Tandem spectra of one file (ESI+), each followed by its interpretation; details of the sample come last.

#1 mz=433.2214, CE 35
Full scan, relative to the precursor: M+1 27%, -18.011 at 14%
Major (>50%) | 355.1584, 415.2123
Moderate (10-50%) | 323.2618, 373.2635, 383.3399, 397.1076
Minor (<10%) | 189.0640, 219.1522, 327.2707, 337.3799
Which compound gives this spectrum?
Precursor loses H2O to 415.2123. Candidate ion formulas, none certain: C25H29N4O3+ (score 0.08, explains 29%). Eluted at 87.6 min.

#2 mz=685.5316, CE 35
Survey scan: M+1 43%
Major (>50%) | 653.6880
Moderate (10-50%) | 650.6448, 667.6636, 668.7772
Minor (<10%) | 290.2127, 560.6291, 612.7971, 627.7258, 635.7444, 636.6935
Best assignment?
Likely inorganic or metal-containing ion. (p = 0.65). Eluted at 82.9 min.

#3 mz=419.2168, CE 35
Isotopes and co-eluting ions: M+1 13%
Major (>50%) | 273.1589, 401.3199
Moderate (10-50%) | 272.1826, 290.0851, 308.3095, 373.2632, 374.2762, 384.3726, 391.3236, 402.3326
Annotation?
Precursor loses C6H10O4 to 273.1589. Eluted at 81.9 min.

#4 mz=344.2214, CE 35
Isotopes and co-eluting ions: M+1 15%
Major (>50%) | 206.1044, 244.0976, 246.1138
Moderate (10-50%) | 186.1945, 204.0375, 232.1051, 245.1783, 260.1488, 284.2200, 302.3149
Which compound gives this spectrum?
Tentative composition C21H30NO3+. A better scan would help confirm this. Some main peaks are unassigned, so the spectrum may be mixed. Eluted at 89.4 min.

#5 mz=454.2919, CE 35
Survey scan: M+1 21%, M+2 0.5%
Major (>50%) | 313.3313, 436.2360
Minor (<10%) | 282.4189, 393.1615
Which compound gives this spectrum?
Tentative composition C21H45NO7P+. A better scan would help confirm this. Some main peaks are unassigned, so the spectrum may be mixed. Eluted at 84.0 min.

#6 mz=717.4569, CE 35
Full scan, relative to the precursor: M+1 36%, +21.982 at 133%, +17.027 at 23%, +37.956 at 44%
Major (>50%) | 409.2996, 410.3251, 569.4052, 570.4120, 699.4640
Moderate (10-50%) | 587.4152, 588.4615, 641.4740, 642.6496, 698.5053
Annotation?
Candidate ion formulas, none certain: C33H71N2O10P2+ (score 0.19, explains 64%). Eluted at 75.1 min.

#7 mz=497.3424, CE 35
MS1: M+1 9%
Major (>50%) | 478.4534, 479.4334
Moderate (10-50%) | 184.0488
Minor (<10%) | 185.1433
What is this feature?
Tentative composition C24H51NO7P+. What was isolated is the M+1 isotope of that ion. Eluted at 89.9 min.

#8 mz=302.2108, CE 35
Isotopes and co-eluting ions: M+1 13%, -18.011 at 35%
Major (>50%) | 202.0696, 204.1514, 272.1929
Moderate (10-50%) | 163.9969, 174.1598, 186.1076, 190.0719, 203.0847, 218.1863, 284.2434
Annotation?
No confident match or formula. Eluted at 90.5 min.

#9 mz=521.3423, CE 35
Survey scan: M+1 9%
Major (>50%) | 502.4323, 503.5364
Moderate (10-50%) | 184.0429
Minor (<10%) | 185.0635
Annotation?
Tentative composition C26H51NO7P+. What was isolated is the M+1 isotope of that ion. Eluted at 83.2 min.

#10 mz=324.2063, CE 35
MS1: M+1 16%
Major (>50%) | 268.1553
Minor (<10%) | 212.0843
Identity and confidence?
Tentative composition C20H26N3O+. A better scan would help confirm this. Eluted at 80.4 min.

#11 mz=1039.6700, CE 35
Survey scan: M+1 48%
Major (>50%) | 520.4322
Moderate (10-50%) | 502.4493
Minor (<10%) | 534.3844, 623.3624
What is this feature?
Tentative composition C52H101N2O14P2+. Another ion of the same compound would help confirm this. Some main peaks are unassigned, so the spectrum may be mixed. Eluted at 83.3 min.

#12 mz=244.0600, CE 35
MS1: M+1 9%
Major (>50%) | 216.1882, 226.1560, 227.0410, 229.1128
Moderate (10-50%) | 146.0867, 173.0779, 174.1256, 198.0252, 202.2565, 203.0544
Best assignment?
Unassigned. Eluted at 82.7 min.

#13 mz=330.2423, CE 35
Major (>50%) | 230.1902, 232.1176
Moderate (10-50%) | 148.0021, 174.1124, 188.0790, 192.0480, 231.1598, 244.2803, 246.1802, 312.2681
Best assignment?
Tentative composition C21H32NO2+. Some main peaks are unassigned, so the spectrum may be mixed. Eluted at 92.3 min.

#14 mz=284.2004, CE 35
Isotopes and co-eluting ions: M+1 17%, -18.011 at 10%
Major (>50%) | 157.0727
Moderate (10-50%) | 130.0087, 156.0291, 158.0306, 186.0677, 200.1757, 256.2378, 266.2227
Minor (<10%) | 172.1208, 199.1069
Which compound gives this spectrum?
Tentative composition C19H26NO+. A better scan would help confirm this. Some main peaks are unassigned, so the spectrum may be mixed. Eluted at 88.4 min.

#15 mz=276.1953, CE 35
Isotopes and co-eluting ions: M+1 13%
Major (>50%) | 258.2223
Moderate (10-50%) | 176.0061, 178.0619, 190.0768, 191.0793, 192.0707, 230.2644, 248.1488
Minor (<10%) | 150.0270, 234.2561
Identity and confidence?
Tentative composition C17H26NO2+. A better scan would help confirm this. Some main peaks are unassigned, so the spectrum may be mixed. Eluted at 80.8 min.

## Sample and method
Listed for the study as a whole: Petroselinum crispum, blank sample
Mass spectrometer: LTQ-FT (Thermo Fisher Scientific)
Run details: tissue: root; treatment: cultivation shelf grown; cultivar: Paramount
Data set: LC-MS analysis of parsley
Accession: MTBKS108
